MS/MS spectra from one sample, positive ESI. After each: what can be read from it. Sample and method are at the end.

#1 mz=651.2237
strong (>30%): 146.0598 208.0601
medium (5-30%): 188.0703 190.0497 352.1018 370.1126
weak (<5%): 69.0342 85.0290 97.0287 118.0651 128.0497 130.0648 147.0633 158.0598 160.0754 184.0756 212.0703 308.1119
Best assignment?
Ranked ion formulas (unconfirmed): C26H39N2O17+ (score 0.41, explains 97%). Energy setting: 27.5.

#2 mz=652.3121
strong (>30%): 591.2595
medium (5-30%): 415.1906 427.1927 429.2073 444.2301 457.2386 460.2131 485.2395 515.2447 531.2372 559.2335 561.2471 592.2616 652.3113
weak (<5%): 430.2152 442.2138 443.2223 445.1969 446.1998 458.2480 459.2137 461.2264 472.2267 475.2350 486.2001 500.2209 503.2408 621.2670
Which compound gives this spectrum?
Ranked ion formulas (unconfirmed): C36H46NO10+ (score 0.35, explains 90%). Energy setting: 27.5.

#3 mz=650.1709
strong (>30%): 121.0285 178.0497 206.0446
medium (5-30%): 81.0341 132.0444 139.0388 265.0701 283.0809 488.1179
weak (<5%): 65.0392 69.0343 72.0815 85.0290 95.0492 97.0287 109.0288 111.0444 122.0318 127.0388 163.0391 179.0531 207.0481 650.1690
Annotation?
Mass differences fit C6H10O5 to 488.1179. Ranked ion formulas (unconfirmed): C29H32NO16+ (score 0.90, explains 95%). Assuming C29H32NO16+: peaks explained: 488.1179 C23H22NO11+, 283.0809 C13H15O7+, 265.0701 C13H13O6+, 206.0446 C10H8NO4+, 178.0497 C9H8NO3+, 139.0388 C7H7O3+, 121.0285 C7H5O2+, 81.0341 C5H5O+. Energy setting: 27.5.

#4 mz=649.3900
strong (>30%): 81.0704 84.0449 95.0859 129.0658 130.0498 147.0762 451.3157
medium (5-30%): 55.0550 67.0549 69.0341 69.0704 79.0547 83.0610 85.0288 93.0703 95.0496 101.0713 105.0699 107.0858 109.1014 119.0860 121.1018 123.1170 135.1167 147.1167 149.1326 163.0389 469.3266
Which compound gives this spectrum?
Mass differences fit C6H12O6 to 469.3266. By mass alone: 149.1326 C11H17+, 147.1167 C11H15+, 147.0762 C5H11N2O3+, 135.1167 C10H15+, 130.0498 C5H8NO3+, 129.0658 C5H9N2O2+, 123.1170 C9H15+, 121.1018 C9H13+, 119.0860 C9H11+, 109.1014 C8H13+, 107.0858 C8H11+, 105.0699 C8H9+, 101.0713 C4H9N2O+, 95.0859 C7H11+, 95.0496 C6H7O+, 93.0703 C7H9+, 85.0288 C4H5O2+, 84.0449 C4H6NO+, 83.0610 C4H7N2+, 81.0704 C6H9+, 79.0547 C6H7+, 69.0704 C5H9+, 69.0341 C4H5O+, 67.0549 C5H7+, 55.0550 C4H7+. Often a marker: 84.0449 (glutamate or glutamine fragment); isomers are possible. Energy setting: 27.5.

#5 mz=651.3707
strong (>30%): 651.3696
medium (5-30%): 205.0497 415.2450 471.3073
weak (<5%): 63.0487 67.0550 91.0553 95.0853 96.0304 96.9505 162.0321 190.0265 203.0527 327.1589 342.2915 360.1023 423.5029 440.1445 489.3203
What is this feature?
Mass differences fit C6H12O6 to 471.3073. By mass alone: 95.0853 C7H11+. Energy setting: 27.5.

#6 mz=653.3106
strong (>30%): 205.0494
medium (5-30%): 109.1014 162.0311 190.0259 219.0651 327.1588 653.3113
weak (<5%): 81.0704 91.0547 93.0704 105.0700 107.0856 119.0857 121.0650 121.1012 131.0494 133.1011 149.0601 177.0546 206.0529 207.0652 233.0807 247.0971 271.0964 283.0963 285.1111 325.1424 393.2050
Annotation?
By mass alone: 109.1014 C8H13+. Ranked ion formulas (unconfirmed): C40H45O8+ (score 0.42, explains 100%). Energy setting: 27.5.

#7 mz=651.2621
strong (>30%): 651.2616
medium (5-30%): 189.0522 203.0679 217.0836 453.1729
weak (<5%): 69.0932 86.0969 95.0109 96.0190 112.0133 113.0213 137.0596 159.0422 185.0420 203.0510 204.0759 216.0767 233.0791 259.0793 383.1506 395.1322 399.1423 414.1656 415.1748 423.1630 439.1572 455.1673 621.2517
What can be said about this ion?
Ranked ion formulas (unconfirmed): C30H44NaO14+ (score 0.13, explains 92%). Energy setting: 27.5.

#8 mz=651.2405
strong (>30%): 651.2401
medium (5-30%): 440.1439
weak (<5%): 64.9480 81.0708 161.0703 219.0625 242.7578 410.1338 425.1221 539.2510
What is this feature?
Tentative composition C33H40NaO12+. Class: Furanoid lignans. Energy setting: 27.5.
Peak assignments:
m/z 81.0708 C6H9+
m/z 219.0625 C10H12NaO4+
m/z 410.1338 C21H23NaO7+•
m/z 440.1439 C22H25NaO8+•
m/z 651.2401 precursor

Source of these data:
Study organism: Clematis chinensis
Acquired on: Q Exactive
Dataset: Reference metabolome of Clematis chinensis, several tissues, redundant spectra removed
